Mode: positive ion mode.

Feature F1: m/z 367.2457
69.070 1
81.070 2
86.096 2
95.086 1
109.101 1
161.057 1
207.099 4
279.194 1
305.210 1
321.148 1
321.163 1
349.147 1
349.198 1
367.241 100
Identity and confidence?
Small ions: 109.101 C8H13+, 95.086 C7H11+, 86.096 C5H12N+, 81.070 C6H9+, 69.070 C5H9+. Commonly read as 86.096 (leucine or isoleucine immonium), though other structures fit. No confident formula. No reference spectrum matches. The spectrum may be mixed. Elutes at 242 s. CE 30.

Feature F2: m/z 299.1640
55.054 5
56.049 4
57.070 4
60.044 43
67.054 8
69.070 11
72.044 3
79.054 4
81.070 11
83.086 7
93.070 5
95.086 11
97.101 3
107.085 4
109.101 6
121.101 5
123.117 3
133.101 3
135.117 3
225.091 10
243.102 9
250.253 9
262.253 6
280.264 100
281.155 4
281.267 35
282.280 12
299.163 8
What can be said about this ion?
Ion formula probably C19H23O3+. Some main peaks are unassigned, so the spectrum may be mixed. The spectrum may be mixed. Elutes at 242 s. CE 30.

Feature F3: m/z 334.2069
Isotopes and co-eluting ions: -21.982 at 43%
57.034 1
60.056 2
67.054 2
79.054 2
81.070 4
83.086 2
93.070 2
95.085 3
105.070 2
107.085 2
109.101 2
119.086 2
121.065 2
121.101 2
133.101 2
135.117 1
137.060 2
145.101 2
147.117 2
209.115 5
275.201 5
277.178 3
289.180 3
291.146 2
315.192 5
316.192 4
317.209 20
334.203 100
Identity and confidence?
Ion formula probably C18H30NaO4+. What was isolated is the M+1 isotope of that ion. Elutes at 242 s. CE 30.

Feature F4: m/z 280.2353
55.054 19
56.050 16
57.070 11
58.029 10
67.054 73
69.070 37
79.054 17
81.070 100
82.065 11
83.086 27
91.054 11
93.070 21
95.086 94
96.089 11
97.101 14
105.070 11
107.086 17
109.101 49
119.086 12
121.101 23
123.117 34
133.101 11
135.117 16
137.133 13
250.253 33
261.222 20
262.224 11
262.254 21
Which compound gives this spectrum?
Ion formula C18H31O2+; adduct and structure open. Likely class: Fatty Acyls. What was isolated is the M+1 isotope of that ion. The spectrum may be mixed. Elutes at 243 s. CE 30.

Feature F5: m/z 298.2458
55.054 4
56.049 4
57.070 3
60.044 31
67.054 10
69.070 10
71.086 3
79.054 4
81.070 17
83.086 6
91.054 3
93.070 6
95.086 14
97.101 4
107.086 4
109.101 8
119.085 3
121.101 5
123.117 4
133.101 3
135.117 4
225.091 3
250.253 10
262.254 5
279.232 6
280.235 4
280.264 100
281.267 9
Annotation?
Ion formula C18H33O3+; adduct and structure open. What was isolated is the M+1 isotope of that ion. The spectrum may be mixed. Elutes at 245 s. CE 30.

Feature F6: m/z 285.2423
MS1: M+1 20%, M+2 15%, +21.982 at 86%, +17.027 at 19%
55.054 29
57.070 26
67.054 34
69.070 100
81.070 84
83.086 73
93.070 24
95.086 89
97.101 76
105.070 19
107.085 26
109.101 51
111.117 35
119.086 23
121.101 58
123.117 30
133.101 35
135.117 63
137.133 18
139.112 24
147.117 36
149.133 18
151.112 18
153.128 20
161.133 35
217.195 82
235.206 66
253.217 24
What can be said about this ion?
Ion formula C17H33O3+; adduct and structure open. Likely class: Fatty Acyls. Elutes at 248 s. CE 30.
Assigned peaks: 55.054: C4H7+ | 57.070: C4H9+ | 67.054: C5H7+ | 69.070: C5H9+ | 81.070: C6H9+ | 83.086: C6H11+ | 93.070: C7H9+ | 95.086: C7H11+ | 97.101: C7H13+ | 105.070: C8H9+ | 107.085: C8H11+ | 109.101: C8H13+ | 111.117: C8H15+ | 119.086: C9H11+ | 121.101: C9H13+ | 123.117: C9H15+ | 133.101: C10H13+ | 135.117: C10H15+ | 137.133: C10H17+ | 139.112: C9H15O+ | 147.117: C11H15+ | 149.133: C11H17+ | 151.112: C10H15O+ | 153.128: C10H17O+ | 217.195: C16H25+ (CH8O3 lost) | 235.206: C16H27O+ (CH6O2 lost) | 253.217: C16H29O2+ (CH4O lost)

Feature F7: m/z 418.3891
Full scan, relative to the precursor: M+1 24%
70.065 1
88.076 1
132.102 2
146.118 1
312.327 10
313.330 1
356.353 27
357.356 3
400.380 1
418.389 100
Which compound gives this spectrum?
Tentatively CCCCCCCCCCCCCCCCN(CCOCCO)CCOCCO or a related isomer (C24H51NO4, [M+H]+). Elutes at 252 s. CE 30.
Assigned peaks: 70.065: C4H8N+ | 132.102: C6H14NO2+ | 146.118: C7H16NO2+ | 312.327: C20H42NO+ | 356.353: C22H46NO2+ (C2H6O2 lost) | 418.389: precursor
Structure candidates for C24H51NO4 [M+H]+, most likely first: CCCCCCCCCCCCCCCCN(CCOCCO)CCOCCO 0.66 | none of these 0.34

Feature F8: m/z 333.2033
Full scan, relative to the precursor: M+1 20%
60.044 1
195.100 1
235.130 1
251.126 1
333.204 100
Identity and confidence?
C18H30NaO4+; most likely C18H30O4 as [M+Na]+. No structure assigned. This ion alone may not settle the call. Elutes at 254 s. CE 30.
Assigned peaks: 195.100: C9H16NaO3+ | 235.130: C12H20NaO3+ (C6H10O lost) | 251.126: C12H20NaO4+ (C6H10 lost) | 333.204: precursor

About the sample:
Species: Medicago sativa (alfalfa silage)
Acquired on: Thermo Orbitrap Exploris 120
Study design: Alfalfa silage was prepared with or without a Lactiplantibacillus plantarum BX62 inoculant and analysed by untargeted metabolomics. The study asks whether inoculation changes silage flavonoid content, which is linked to higher milk fat in goats fed the silage.
Sample: material: alfalfa silage; treatment: Lactiplantibacillus plantarum BX62 inoculation; method: positive mode; sample source: BX62 Silage; factor: BX62 inoculation
Dataset: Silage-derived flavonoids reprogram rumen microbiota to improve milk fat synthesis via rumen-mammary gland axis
